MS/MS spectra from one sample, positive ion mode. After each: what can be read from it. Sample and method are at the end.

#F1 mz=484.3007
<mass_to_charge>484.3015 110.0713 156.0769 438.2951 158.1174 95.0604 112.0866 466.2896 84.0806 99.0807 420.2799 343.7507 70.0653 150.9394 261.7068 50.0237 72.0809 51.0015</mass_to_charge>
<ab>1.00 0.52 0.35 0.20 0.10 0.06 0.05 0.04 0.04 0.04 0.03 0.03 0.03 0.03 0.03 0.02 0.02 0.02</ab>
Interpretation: Likely formula C24H41N3O7 ([M+H]+, ion C24H42N3O7+). Likely class: Carboxylic acids and derivatives. Confidence 0.80. RT 3.6 min.
Candidates for C24H41N3O7 [M+H]+, with the chance of each: 0.11 CC(CCCCCCCCCC(=O)NC(Cc1cnc[nH]1)C(=O)O)OC1OC(C)C(O)CC1O (in silico); 0.89 something else
Peaks: 70.0653: C4H8N+; 72.0809: C4H10N+; 84.0806: C5H10N+; 95.0604: C5H7N2+; 99.0807: C6H11O+; 110.0713: C5H8N3+; 112.0866: C5H10N3+; 156.0769: C6H10N3O2+; 158.1174: C8H16NO2+; 438.2951: C23H40N3O5+; 466.2896: C24H40N3O6+; 484.3015: precursor

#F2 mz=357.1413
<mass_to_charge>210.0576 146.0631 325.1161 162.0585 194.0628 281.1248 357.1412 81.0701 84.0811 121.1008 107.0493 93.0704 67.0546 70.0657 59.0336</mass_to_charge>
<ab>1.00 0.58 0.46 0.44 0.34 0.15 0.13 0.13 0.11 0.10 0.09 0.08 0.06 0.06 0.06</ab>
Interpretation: Ion formula probably C17H22N2NaO5+. This scan alone may not settle the call. Much of the strong signal is not assigned to this ion. RT 3.6 min.

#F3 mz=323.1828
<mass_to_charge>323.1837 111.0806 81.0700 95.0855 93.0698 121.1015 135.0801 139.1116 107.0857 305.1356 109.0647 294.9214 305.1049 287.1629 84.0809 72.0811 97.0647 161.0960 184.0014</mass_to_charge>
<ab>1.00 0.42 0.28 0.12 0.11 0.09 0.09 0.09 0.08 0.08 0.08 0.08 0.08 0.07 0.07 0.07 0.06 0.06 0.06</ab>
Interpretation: Neutral losses: 2 H2O to 287.1629. By mass alone: 139.1116 C9H15O+, 121.1015 C9H13+, 111.0806 C7H11O+, 109.0647 C7H9O+, 107.0857 C8H11+, 97.0647 C6H9O+, 95.0855 C7H11+, 93.0698 C7H9+, 84.0809 C5H10N+, 81.0700 C6H9+, 72.0811 C4H10N+. Often a marker: 84.0809 (lysine or pipecolate immonium); isomers are possible. No formula scored well. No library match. RT 3.6 min.

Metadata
Species: Mus musculus
Acquired on: Q Exactive
Sleep: sleep deprivation
Latitude and longitude as deposited: 42.06 N, 87.67 W
Method: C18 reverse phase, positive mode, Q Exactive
Extract: methanol-water (1:1)
Time: post stress
Material: stool
Strain: C57BL/6N
Treatment: MV
Title: ONR Primary - Stool
Keywords: sleep, GNPS, ONR, Stool, Metabolomics
Repository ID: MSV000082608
